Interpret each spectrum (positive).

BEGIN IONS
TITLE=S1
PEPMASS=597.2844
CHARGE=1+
464.2825 100 C22H42NO9+
126.0219 57 C2H8NO3S+
465.2847 40
462.2654 28
337.2518 21
208.0643 18 C7H14NO4S+
201.1636 16 C15H21+
463.2689 15
482.2912 14
161.1326 12 C12H17+
339.2680 11 C24H35O+
149.1327 11 C11H17+
209.1328 9
319.2424 9
215.1803 6 C16H23+
159.1170 6 C12H15+
321.2569 5
175.1484 5 C13H19+
147.1170 5 C11H15+
225.1641 5 C17H21+
227.1426 5 C16H19O+
453.2960 4
END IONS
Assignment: Tentatively Taurochenodeoxycholic acid 3-sulfate, CC(CCC(=O)NCCS(=O)(=O)O)C1CCC2C3C(O)CC4CC(OS(=O)(=O)O)CCC4(C)C3CCC12C or a related isomer (C26H45NO9S2, [M+NH4]+). Confidence 0.58. It comes off at 4.2 min.
Candidates for C26H45NO9S2 [M+NH4]+, with the chance of each: Taurochenodeoxycholic acid 3-sulfate, CC(CCC(=O)NCCS(=O)(=O)O)C1CCC2C3C(O)CC4CC(OS(=O)(=O)O)CCC4(C)C3CCC12C: 0.18 | Taurochenodeoxycholic acid 7-sulfate, CC(CCC(=O)NCCS(=O)(=O)O)C1CCC2C3C(OS(=O)(=O)O)CC4CC(O)CCC4(C)C3CCC12C: 0.04 | not listed: 0.78

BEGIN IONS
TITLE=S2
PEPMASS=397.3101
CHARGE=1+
397.3119 100 C27H41O2+ precursor
379.3130 78
81.0701 57 C6H9+
159.1171 57 C12H15+
145.1010 56 C11H13+
95.0858 43 C7H11+
133.1011 39 C10H13+
380.3174 35
147.1170 32 C11H15+
161.1328 27 C12H17+
107.0854 24 C8H11+
267.1231 24
105.0700 24 C8H9+
173.1324 23 C13H17+
97.1008 23 C7H13+
263.2366 15 C18H31O+
93.0700 14 C7H9+
157.1024 13 C12H13+
109.1014 13 C8H13+
199.1481 12 C15H19+
69.0704 12 C5H9+
123.1168 11 C9H15+
END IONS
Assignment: Composition C27H41O2+; not identified further. Confidence 0.97. It comes off at 4.6 min.

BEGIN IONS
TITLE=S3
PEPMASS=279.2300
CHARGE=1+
81.0701 100 C6H9+
95.0856 92 C7H11+
67.0546 78 C5H7+
80.9481 68
279.2321 37 C18H31O2+ precursor
109.1013 34 C8H13+
149.0233 32
93.0699 23 C7H9+
137.1325 13 C10H17+
121.1010 12 C9H13+
204.0439 12
123.1165 10 C9H15+
173.1323 10
69.0701 10 C5H9+
83.0856 9 C6H11+
124.0873 9
163.1118 8 C11H15O+
156.0110 8
90.9767 7
227.1551 7
261.2211 7 C18H29O+ loss of H2O
135.1166 7 C10H15+
END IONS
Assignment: A weak lead: FA 18:2;O, C18H32O3, [M+H-H2O]+. Confidence 0.53. It comes off at 4.6 min.

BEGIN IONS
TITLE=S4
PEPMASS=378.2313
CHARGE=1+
95.0856 100 C7H11+
81.0700 93 C6H9+
279.2312 69 C18H31O2+ loss of H5NO3S
67.0546 65 C5H7+
109.1013 31 C8H13+
123.1168 26 C9H15+
137.1325 23 C10H17+
280.2355 19
173.1326 16 C13H17+
121.1011 14 C9H13+
135.1169 13 C10H15+
69.0703 13 C5H9+
93.0700 12 C7H9+
209.1539 11 C13H21O2+
149.1324 10 C11H17+
151.1481 10 C11H19+
261.2205 10
159.1170 9 C12H15+
107.0855 9 C8H11+
83.0857 8 C6H11+
336.1927 8
131.0858 8 C10H11+
END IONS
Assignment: Likely formula C18H32O5S ([M+NH4]+, ion C18H36NO5S+). Confidence 0.81. It comes off at 4.2 min.

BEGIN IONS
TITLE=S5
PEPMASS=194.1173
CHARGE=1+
194.1176 100 C11H16NO2+ precursor
135.0441 50 C8H7O2+ loss of C3H9N
58.0657 16 C3H8N+
136.0477 4
89.0599 2
107.0494 2
107.9597 1
59.0497 1
135.1169 1
138.0658 1
109.9586 1
136.0874 1
152.0824 1
95.0855 1
152.1188 1
153.1391 1
111.9689 1
135.0917 1
178.0973 1
81.0702 1
161.0590 1
105.0692 1
END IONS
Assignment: Likely formula C11H16NO2 ([M]+, ion C11H16NO2+). Confidence 0.87. It comes off at 4.5 min.
Candidates for C11H16NO2 [M]+, with the chance of each: (4-carboxyphenyl)methyl-trimethylazanium, C[N+](C)(C)Cc1ccc(C(=O)O)cc1: 0.57 | (3-carboxyphenyl)methyl-trimethylazanium, C[N+](C)(C)Cc1cccc(C(=O)O)c1: 0.06 | not listed: 0.37

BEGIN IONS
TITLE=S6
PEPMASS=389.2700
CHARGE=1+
353.2474 100 C24H33O2+ loss of 2 H2O
389.2697 80 C24H37O4+ precursor
371.2584 75 C24H35O3+ loss of H2O
335.2368 57 C24H31O+ loss of 3 H2O
97.0647 50 C6H9O+
109.0649 47 C7H9O+
95.0855 44 C7H11+
354.2510 41
133.1012 33 C10H13+
135.1167 31 C10H15+
119.0852 30 C9H11+
372.2618 29
147.1171 28 C11H15+
159.1170 27 C12H15+
175.1119 26 C12H15O+
173.1328 24 C13H17+
131.0856 24 C10H11+
81.0699 16 C6H9+
121.1012 15 C9H13+
145.1015 15 C11H13+
107.0855 15 C8H11+
105.0699 15 C8H9+
END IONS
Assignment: [M+H]+ of C24H36O4; probably 7alpha-hydroxy-3-oxochol-4-en-24-oate, CC(CCC(=O)O)C1CCC2C3C(O)CC4=CC(=O)CCC4(C)C3CCC12C or a near isomer. Likely class: Steroids and steroid derivatives. Confidence 0.80. It comes off at 4.6 min.
Candidates for C24H36O4 [M+H]+, with the chance of each: 7alpha-hydroxy-3-oxochol-4-en-24-oate, CC(CCC(=O)O)C1CCC2C3C(O)CC4=CC(=O)CCC4(C)C3CCC12C: 0.43 | 6beta-Hydroxy-3-oxochol-4-en-24-oic Acid, CC(CCC(=O)O)C1CCC2C3CC(O)C4=CC(=O)CCC4(C)C3CCC12C: 0.05 | CC(CCC(=O)O)C1CCC2C3CCC4=CC(=O)CCC4(C)C3(O)CCC12C: 0.04 | not listed: 0.48

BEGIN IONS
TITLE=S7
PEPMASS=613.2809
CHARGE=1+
462.2672 100
337.2522 46
126.0220 36 C2H8NO3S+
480.2776 31
463.2702 28
498.2867 21
319.2419 17
209.1323 16
338.2583 13
140.0679 13
208.0636 11 C7H14NO4S+
227.1436 11 C16H19O+
131.0705 6 C6H11O3+
213.1650 5 C16H21+
159.1170 5 C12H15+
295.2079 4
481.2817 4
59.0496 4 C3H7O+
243.1757 4 C17H23O+
81.0700 4 C6H9+
295.2401 4
133.1015 4
END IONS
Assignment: Tentatively 3-Sulfocholyltaurine, CC(CCC(=O)NCCS(=O)(=O)O)C1CCC2C3C(O)CC4CC(OS(=O)(=O)O)CCC4(C)C3CC(O)C12C or a related isomer (C26H45NO10S2, [M+NH4]+). Likely class: Steroids and steroid derivatives. Confidence 0.52. It comes off at 4.6 min.
Candidates for C26H45NO10S2 [M+NH4]+, with the chance of each: 3-Sulfocholyltaurine, CC(CCC(=O)NCCS(=O)(=O)O)C1CCC2C3C(O)CC4CC(OS(=O)(=O)O)CCC4(C)C3CC(O)C12C: 0.28 | CC(CCC(=O)NCCS(=O)(=O)O)C1CCC2C3C(OS(=O)(=O)O)CC4CC(O)CCC4(C)C3CC(O)C12C: 0.14 | CC(CCC(=O)NCCS(=O)(=O)O)C1CCC2C3C(O)CC4CC(O)CCC4(C)C3CC(OS(=O)(=O)O)C12C (in silico): 0.03 | not listed: 0.55

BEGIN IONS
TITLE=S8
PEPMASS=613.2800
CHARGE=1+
462.2676 100
337.2522 43
480.2786 36
126.0218 34 C2H8NO3S+
463.2711 34
319.2414 22
498.2897 16 C23H48NO6S2+
227.1426 15 C16H19O+
209.1331 15
338.2555 12
481.2824 11
208.0648 11 C7H14NO4S+
516.2994 9 C26H46NO7S+ loss of H3NO3S
213.1643 7 C16H21+
199.1487 4
499.2914 4
140.0690 4
227.1800 3
210.1363 3
107.0860 3
159.1170 3
241.1951 3
END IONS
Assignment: Tentatively 3-Sulfocholyltaurine, CC(CCC(=O)NCCS(=O)(=O)O)C1CCC2C3C(O)CC4CC(OS(=O)(=O)O)CCC4(C)C3CC(O)C12C or a related isomer (C26H45NO10S2, [M+NH4]+). Likely class: Steroids and steroid derivatives. Confidence 0.52. It comes off at 4.3 min.
Candidates for C26H45NO10S2 [M+NH4]+, with the chance of each: 3-Sulfocholyltaurine, CC(CCC(=O)NCCS(=O)(=O)O)C1CCC2C3C(O)CC4CC(OS(=O)(=O)O)CCC4(C)C3CC(O)C12C: 0.28 | CC(CCC(=O)NCCS(=O)(=O)O)C1CCC2C3C(OS(=O)(=O)O)CC4CC(O)CCC4(C)C3CC(O)C12C: 0.14 | CC(CCC(=O)NCCS(=O)(=O)O)C1CCC2C3C(O)CC4CC(O)CCC4(C)C3CC(OS(=O)(=O)O)C12C (in silico): 0.03 | not listed: 0.55

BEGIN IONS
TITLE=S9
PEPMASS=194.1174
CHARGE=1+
194.1175 100 C11H16NO2+ precursor
135.0441 52 C8H7O2+ loss of C3H9N
58.0656 15 C3H8N+
136.0473 5
107.0491 2 C7H7O+ loss of C4H9NO
89.0595 2
59.0496 2
138.0661 2
170.9736 1
109.9583 1
136.0868 1
107.0855 1
91.9274 1
81.0702 1
121.1011 1
107.9596 1
93.0703 1
133.0644 1
105.0700 1
152.0813 1
95.0856 1
161.0591 1
END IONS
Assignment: Likely formula C11H16NO2 ([M]+, ion C11H16NO2+). Confidence 0.86. It comes off at 4.3 min.
Candidates for C11H16NO2 [M]+, with the chance of each: (4-carboxyphenyl)methyl-trimethylazanium, C[N+](C)(C)Cc1ccc(C(=O)O)cc1: 0.56 | (3-carboxyphenyl)methyl-trimethylazanium, C[N+](C)(C)Cc1cccc(C(=O)O)c1: 0.06 | not listed: 0.38

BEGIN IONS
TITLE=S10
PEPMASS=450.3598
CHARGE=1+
415.3206 100 C27H43O3+ loss of H2O + NH3
397.3105 76 C27H41O2+ loss of 2 H2O + NH3
416.3239 25
398.3138 20
107.0855 15 C8H11+
159.1169 15 C12H15+
145.1012 15 C11H13+
147.1171 14 C11H15+
109.1012 13 C8H13+
213.1632 13 C16H21+
95.0854 13 C7H11+
161.1319 12 C12H17+
289.2151 12 C19H29O2+
303.2313 11 C20H31O2+
121.1014 10 C9H13+
379.3005 9 C27H39O+ loss of H9NO3
133.1013 9 C10H13+
81.0701 9 C6H9+
199.1484 8 C15H19+
215.1797 8 C16H23+
231.1748 7 C16H23O+
119.0856 7 C9H11+
END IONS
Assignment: Likely formula C27H44O4 ([M+NH4]+, ion C27H48NO4+). Likely class: Steroids and steroid derivatives. Confidence 0.89. It comes off at 4.5 min.
Candidates for C27H44O4 [M+NH4]+, with the chance of each: 3beta,7alpha-Dihydroxy-5-cholestenoate, CC(CCCC(C)C1CCC2C3C(O)C=C4CC(O)CCC4(C)C3CCC12C)C(=O)O: 0.17 | CC(CCCC(C)C1CCC2C3=CCC4CC(O)CCC4(C)C3CC(O)C21C)C(=O)O (in silico): 0.03 | not listed: 0.80

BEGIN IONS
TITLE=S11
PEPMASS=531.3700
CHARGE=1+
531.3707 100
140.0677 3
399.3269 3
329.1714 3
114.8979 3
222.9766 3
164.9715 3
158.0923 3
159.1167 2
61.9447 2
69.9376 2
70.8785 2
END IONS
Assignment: Ion formula probably C32H51O6+. A better scan would help confirm this. It comes off at 4.5 min.

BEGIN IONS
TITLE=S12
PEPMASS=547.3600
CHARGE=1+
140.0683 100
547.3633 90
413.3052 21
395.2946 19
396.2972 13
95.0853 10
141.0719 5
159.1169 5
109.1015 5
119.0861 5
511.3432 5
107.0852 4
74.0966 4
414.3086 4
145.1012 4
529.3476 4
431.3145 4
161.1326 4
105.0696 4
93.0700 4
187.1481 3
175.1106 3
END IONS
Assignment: Ion formula probably C32H51O7+. A better scan would help confirm this. It comes off at 4.2 min.

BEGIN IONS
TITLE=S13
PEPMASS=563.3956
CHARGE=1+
453.3362 100 C30H45O3+
425.3415 98 C29H45O2+
191.1794 96 C14H23+
217.1591 64 C15H21O+
203.1795 49 C15H23+
199.1480 40 C15H19+
187.1483 39 C14H19+
189.1637 37 C14H21+
454.3394 35
95.0856 35 C7H11+
201.1638 32 C15H21+
426.3457 31
407.3315 30
159.1170 28 C12H15+
135.1168 27 C10H15+
121.1012 27 C9H13+
205.1586 27 C14H21O+
119.0857 27 C9H11+
147.1167 26 C11H15+
109.1013 24 C8H13+
145.1012 23 C11H13+
207.1747 22 C14H23O+
END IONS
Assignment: Likely formula C33H54O7 ([M+H]+, ion C33H55O7+). Confidence 0.85. It comes off at 4.2 min.

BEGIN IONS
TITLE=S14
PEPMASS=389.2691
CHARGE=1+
353.2479 100 C24H33O2+ loss of 2 H2O
371.2586 90 C24H35O3+ loss of H2O
335.2365 46 C24H31O+ loss of 3 H2O
159.1167 34 C12H15+
147.1167 30 C11H15+
354.2494 29
135.1169 28 C10H15+
157.1016 28 C12H13+
372.2618 25
133.1012 24 C10H13+
109.1014 24 C8H13+
81.0702 23 C6H9+
95.0857 23 C7H11+
145.1014 22 C11H13+
389.2687 22 C24H37O4+ precursor
175.1116 21 C12H15O+
105.0700 21 C8H9+
343.2650 20 C23H35O2+ loss of CH2O2
93.0701 20 C7H9+
107.0857 20 C8H11+
119.0858 19 C9H11+
121.1012 17 C9H13+
END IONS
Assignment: [M+H-2H2O]+ of C24H40O6; probably CC(CCC(=O)O)C1CCC2C3C(O)C(O)C4CC(O)CCC4(C)C3CC(O)C12C or a near isomer. Likely class: Steroids and steroid derivatives. Confidence 0.80. It comes off at 4.4 min.
Candidates, with the chance of each: 3beta,7alpha,12alpha-Trihydroxychol-5-en-24-oic Acid, CC(CCC(=O)O)C1CCC2C3C(O)C=C4CC(O)CCC4(C)C3CC(O)C12C as [M+H-H2O]+: 0.11 | CC(CCC(=O)O)C1CCC2C3C(O)C(O)C4CC(O)CCC4(C)C3CC(O)C12C as [M+H-2H2O]+: 0.05 | CC(CCC(=O)O)C1CCC2C3C(=O)C(O)C4CC(O)CCC4(C)C3CCC12C as [M+H-H2O]+: 0.04 | not listed: 0.80

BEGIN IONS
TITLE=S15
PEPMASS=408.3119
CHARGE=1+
327.2679 100 C23H35O+ loss of CH7NO3
373.2740 91 C24H37O3+ loss of H2O + NH3
355.2631 55 C24H35O2+ loss of 2 H2O + NH3
215.1797 45 C16H23+
328.2712 28
374.2777 27
309.2568 24 C23H33+ loss of CH9NO4
337.2522 19 C24H33O+ loss of H9NO3
356.2665 16
121.1010 15 C9H13+
391.2844 14 C24H39O4+ loss of NH3
107.0855 13 C8H11+
147.1168 12 C11H15+
201.1636 10 C15H21+
161.1325 10 C12H17+
95.0857 10 C7H11+
145.1018 9 C11H13+
159.1170 9 C12H15+
319.2394 9
233.1900 8 C16H25O+
119.0855 8 C9H11+
213.1640 8 C16H21+
END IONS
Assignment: [M+NH4]+ of C24H38O4; probably 12-Ketolithocholic acid, CC(CCC(=O)O)C1CCC2C3CCC4CC(O)CCC4(C)C3CC(=O)C12C or a near isomer. Likely class: Steroids and steroid derivatives. Confidence 0.77. It comes off at 4.5 min.
Candidates for C24H38O4 [M+NH4]+, with the chance of each: 12-Ketolithocholic acid, CC(CCC(=O)O)C1CCC2C3CCC4CC(O)CCC4(C)C3CC(=O)C12C: 0.09 | 3a,7k-chenodeoxy-cholic-acid, CC(CCC(=O)O)C1CCC2C3C(=O)CC4CC(O)CCC4(C)C3CCC12C: 0.04 | not listed: 0.87

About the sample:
Organism or sample type: Mus musculus
MS platform: Q Exactive
Preparation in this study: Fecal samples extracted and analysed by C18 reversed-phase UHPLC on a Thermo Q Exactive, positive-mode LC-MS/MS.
Method: C18 RP UHPLC, Q Exactive, positive mode
Treatment: control (no sleep disruption)
Latitude and longitude as deposited: 42.06 N, 87.67 W
Medium: high-fat diet
Strain: C57BL/6N
Time: day 4 of sleep disruption
Material: feces
Title: ONR MouseStudy
